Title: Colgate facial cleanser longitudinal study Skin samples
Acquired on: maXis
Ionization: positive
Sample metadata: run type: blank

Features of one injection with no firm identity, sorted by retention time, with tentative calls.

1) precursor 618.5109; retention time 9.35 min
149.0925	5
167.1045	5
208.1598	5
224.0906	4	C11H14NO4+
227.1486	5
233.1695	4
248.1729	4
263.1541	8
277.1769	5
327.2285	6
364.2198	5
395.3665	100	C29H47+
396.3703	29
397.3777	5
413.3700	12
615.4452	6
615.4838	9
616.4616	11
Result: Tentative composition C38H68NO5+. Estimated probability 0.60.

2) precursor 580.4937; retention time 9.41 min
95.0875	10
97.0662	14
99.0415	19
101.0609	9	C5H9O2+
111.0787	10
119.0813	12
125.0927	12
129.0560	21
135.1173	12	C10H15+
143.0685	9
153.0706	14	C12H9+
173.1268	13
183.1009	26	C10H15O3+
185.1155	14	C10H17O3+
191.1794	8	C14H23+
205.1203	7	C13H17O2+
225.1645	14	C17H21+
226.1628	9
241.1613	8
243.1735	29	C17H23O+
261.1897	12
262.1963	10
263.2047	14
277.1704	18
279.1544	11
279.1946	100	C17H27O3+
285.2351	11
307.2265	9	C19H31O3+
309.3174	10
311.2186	7	C18H31O4+
327.1926	8
327.2209	10
545.5281	11
546.4736	7
567.4148	7
577.2983	11
Result: Tentative composition C35H66NO5+. Estimated probability 0.58.

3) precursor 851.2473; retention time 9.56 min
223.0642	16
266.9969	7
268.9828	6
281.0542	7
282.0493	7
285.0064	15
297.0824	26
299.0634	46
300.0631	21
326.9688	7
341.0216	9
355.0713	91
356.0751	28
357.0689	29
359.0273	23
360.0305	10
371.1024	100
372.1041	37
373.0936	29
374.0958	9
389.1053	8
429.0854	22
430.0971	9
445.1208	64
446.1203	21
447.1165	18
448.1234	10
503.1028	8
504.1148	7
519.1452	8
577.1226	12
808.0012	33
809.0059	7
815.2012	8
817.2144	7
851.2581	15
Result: Likely siloxane background ion. Estimated probability 0.95.

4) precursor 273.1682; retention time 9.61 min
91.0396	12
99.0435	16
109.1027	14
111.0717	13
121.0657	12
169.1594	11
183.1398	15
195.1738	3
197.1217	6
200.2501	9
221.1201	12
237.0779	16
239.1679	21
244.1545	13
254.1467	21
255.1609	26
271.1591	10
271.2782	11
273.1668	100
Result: Small ions: 169.1594 C11H21O+.

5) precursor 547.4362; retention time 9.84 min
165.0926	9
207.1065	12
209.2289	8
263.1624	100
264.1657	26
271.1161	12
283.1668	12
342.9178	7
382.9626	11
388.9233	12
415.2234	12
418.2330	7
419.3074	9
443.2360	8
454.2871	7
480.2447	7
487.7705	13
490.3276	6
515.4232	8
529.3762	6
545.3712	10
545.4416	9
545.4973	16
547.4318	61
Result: Tentative composition C34H59O5+.
